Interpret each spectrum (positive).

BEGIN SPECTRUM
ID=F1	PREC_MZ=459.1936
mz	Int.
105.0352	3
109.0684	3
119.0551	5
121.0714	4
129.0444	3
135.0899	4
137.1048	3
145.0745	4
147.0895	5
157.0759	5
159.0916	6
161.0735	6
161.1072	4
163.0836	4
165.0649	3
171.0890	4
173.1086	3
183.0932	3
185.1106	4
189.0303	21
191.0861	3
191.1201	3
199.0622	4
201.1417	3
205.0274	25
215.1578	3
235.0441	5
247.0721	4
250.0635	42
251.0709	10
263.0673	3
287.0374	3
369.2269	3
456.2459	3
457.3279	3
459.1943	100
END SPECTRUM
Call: Low-mass fragments fit 161.1072 C10H13N2+, 159.0916 C10H11N2+, 157.0759 C10H9N2+, 129.0444 C8H5N2+. No confident formula. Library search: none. tR 230 s.

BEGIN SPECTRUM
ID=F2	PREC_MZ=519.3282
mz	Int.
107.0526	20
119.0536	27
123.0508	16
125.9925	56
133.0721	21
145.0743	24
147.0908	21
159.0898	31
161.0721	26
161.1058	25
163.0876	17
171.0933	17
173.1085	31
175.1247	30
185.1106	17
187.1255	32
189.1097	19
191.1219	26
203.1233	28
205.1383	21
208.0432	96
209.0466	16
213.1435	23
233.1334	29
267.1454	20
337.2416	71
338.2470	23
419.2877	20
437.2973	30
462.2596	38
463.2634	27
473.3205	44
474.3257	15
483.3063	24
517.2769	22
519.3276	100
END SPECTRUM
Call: Mass differences fit 2 H2O to 483.3063, C4H8 to 463.2634. No confident formula. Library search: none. tR 220 s.

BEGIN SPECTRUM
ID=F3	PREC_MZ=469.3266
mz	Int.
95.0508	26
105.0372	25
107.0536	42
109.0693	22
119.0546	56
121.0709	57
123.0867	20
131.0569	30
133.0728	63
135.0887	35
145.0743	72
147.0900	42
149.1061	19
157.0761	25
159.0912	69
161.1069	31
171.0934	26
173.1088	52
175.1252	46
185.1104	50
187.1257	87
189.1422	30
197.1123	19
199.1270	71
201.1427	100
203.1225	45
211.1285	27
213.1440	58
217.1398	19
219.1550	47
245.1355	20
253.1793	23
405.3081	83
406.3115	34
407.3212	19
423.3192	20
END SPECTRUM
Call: Mass differences fit CH2O2 to 423.3192. Low-mass fragments fit 161.1069 C10H13N2+, 159.0912 C10H11N2+, 157.0761 C10H9N2+. No confident formula. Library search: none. tR 238 s.

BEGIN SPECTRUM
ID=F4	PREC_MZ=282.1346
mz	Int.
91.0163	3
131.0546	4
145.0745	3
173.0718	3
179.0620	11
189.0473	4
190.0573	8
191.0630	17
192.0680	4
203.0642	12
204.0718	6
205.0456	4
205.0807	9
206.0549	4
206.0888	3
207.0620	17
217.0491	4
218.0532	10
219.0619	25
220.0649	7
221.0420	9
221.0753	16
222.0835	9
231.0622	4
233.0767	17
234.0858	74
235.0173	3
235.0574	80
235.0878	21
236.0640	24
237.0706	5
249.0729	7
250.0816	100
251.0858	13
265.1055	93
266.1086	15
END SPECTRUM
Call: Ion formula probably C14H20NO5+. Much of the strong signal is not assigned to this ion. tR 199 s.

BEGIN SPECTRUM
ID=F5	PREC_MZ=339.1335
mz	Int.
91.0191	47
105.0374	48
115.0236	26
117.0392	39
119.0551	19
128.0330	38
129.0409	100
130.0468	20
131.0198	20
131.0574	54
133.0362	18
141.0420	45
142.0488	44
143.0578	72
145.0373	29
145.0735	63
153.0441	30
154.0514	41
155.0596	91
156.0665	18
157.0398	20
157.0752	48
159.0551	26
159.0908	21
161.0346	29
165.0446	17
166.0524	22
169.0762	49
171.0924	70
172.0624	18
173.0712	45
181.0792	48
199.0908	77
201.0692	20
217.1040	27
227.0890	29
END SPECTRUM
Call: Low-mass fragments fit 169.0762 C11H9N2+. No confident formula. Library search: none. tR 203 s.

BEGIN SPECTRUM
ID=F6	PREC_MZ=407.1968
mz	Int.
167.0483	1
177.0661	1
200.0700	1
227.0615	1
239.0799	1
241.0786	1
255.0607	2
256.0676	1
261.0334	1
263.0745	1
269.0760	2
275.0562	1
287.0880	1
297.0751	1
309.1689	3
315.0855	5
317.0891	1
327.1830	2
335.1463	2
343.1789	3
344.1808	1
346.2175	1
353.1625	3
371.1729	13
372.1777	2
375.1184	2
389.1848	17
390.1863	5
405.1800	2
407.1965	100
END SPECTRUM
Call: Mass differences fit H2O to 389.1848, CH2O2 + H2O to 343.1789. No confident formula. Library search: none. tR 169 s.

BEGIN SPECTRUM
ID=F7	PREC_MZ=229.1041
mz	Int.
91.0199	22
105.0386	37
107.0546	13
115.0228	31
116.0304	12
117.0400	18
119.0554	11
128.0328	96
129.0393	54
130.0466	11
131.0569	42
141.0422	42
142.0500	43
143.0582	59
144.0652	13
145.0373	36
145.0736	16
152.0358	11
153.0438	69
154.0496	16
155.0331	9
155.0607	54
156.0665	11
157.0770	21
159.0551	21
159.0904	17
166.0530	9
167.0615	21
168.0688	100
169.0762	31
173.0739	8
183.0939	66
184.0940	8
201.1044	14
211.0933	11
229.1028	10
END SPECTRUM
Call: Mass differences fit H2O to 211.0933. No confident formula. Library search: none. tR 240 s.

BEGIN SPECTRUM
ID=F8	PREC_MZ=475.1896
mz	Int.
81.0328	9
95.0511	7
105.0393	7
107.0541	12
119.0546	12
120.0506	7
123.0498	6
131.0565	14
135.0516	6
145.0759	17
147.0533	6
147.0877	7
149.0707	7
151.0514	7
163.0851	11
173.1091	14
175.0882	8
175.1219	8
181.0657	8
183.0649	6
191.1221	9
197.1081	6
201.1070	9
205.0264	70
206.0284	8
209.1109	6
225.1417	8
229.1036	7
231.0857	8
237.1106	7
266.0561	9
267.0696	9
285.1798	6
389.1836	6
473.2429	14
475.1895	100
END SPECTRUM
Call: Low-mass fragments fit 149.0707 C8H9N2O+, 145.0759 C9H9N2+. No confident formula. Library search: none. tR 216 s.

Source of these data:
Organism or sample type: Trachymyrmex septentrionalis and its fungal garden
Acquired on: impact HD
Latitude and longitude as deposited: 35.86 N, 78.76 W
Material: fungus garden
Extract: dichloromethane:methanol 2:1
Project: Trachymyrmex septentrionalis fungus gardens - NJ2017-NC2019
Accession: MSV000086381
